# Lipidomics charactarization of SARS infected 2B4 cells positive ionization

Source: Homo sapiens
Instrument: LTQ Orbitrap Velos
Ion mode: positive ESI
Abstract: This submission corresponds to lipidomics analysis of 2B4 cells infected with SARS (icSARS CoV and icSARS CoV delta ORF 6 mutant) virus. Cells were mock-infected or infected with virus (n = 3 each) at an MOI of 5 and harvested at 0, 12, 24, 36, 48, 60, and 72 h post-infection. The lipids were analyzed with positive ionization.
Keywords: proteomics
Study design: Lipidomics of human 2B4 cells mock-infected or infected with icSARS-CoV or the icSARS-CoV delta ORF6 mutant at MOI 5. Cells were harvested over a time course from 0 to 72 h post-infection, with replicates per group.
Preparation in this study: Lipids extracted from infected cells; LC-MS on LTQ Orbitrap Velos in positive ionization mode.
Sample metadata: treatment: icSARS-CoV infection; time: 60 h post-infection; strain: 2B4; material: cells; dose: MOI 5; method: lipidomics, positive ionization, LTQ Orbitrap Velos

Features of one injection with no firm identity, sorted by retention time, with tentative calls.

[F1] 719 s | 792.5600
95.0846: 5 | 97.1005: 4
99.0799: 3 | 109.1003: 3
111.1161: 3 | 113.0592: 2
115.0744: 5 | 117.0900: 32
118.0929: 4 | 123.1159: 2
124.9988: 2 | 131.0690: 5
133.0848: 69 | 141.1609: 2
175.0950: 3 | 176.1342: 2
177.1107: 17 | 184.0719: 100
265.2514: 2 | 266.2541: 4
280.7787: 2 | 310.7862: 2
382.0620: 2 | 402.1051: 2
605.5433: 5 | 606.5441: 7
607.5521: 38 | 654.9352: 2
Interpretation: Low-mass fragments fit 133.0848 C6H13O3+, 131.0690 C6H11O3+, 117.0900 C6H13O2+, 115.0744 C6H11O2+, 95.0846 C7H11+.

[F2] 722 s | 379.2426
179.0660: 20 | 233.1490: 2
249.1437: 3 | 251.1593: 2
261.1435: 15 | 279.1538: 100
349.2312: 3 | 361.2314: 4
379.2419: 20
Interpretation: Ion formula probably C20H36NaO5+. (p = 0.60).
Peak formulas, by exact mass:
- 179.0660 = C8H12NaO3+
- 261.1435 = C14H22NaO3+
- 279.1538 = C14H24NaO4+
- 379.2419 = precursor

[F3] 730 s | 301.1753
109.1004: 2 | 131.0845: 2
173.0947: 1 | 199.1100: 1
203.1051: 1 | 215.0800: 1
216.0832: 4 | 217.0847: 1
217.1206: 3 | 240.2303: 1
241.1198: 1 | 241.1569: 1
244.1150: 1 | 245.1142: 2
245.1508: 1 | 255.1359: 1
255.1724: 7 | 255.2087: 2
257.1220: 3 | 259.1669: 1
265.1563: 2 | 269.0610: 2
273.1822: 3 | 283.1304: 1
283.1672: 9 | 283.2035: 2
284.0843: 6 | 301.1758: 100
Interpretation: Precursor loses C4H8 to 245.1142. Low-mass fragments fit 131.0845 C10H11+, 109.1004 C8H13+.
